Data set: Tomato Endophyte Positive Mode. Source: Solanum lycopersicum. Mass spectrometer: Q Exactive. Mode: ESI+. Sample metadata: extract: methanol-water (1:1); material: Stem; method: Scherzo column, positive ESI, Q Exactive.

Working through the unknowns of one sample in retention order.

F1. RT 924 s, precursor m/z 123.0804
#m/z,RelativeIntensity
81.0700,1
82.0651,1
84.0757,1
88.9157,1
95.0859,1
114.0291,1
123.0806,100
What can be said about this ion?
Neutral losses: CO to 95.0859, C2H2O to 81.0700. The ion is C8H11O+.

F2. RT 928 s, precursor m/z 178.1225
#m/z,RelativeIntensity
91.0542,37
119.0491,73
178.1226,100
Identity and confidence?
Neutral losses: C3H9N to 119.0491. Peaks explained: 119.0491 C8H7O+, 91.0542 C7H7+. The ion is C11H16NO+. Confidence 1.00.
Structure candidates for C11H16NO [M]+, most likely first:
- trimethyl(phenacyl)azanium, C[N+](C)(C)CC(=O)c1ccccc1 28%
- (2-formylphenyl)methyl-trimethylazanium, C[N+](C)(C)Cc1ccccc1C=O 18%
- [(E)-2-(4-hydroxyphenyl)ethenyl]-trimethylazanium, C[N+](C)(C)C=Cc1ccc(O)cc1 13%
- trimethyl-(4-methylbenzoyl)azanium, Cc1ccc(C(=O)[N+](C)(C)C)cc1 5%
- none of these 36%

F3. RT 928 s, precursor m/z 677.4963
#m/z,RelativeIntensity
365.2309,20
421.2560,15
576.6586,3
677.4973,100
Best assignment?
Tentative composition C38H70NaO8+. This ion alone may not settle the call. Confidence 0.77.

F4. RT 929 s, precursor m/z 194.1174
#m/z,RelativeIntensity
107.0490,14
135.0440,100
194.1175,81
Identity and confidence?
Neutral losses: C3H9N to 135.0440. The ion is C11H16NO2+. Confidence 0.99.

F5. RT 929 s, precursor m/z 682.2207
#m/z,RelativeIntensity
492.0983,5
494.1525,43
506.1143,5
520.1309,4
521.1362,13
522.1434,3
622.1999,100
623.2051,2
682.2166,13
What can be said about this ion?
Neutral losses: C2H4O2 to 622.1999. Ranked ion formulas (unconfirmed): C27H40NO19+ (100% of fragment height).

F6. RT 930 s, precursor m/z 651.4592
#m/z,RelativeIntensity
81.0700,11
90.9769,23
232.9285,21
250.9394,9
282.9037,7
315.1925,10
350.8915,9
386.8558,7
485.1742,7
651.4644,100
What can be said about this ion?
By mass alone: 81.0700 C6H9+.

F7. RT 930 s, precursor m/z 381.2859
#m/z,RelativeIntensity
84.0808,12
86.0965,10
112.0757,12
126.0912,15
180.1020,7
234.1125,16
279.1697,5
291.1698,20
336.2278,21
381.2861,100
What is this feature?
Neutral losses: C2H7N to 336.2278. By mass alone: 112.0757 C6H10NO+, 86.0965 C5H12N+, 84.0808 C5H10N+. Possible markers: 86.0965 (leucine or isoleucine immonium), 84.0808 (lysine or pipecolate immonium). Ranked ion formulas (unconfirmed): C20H37N4O3+ (79% of fragment height).

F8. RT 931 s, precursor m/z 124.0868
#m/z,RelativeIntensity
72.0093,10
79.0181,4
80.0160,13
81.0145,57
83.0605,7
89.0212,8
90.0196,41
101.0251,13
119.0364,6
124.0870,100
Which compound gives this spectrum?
Likely formula C6H9N3 ([M+H]+, ion C6H10N3+). Much of the strong signal is not assigned to this ion.
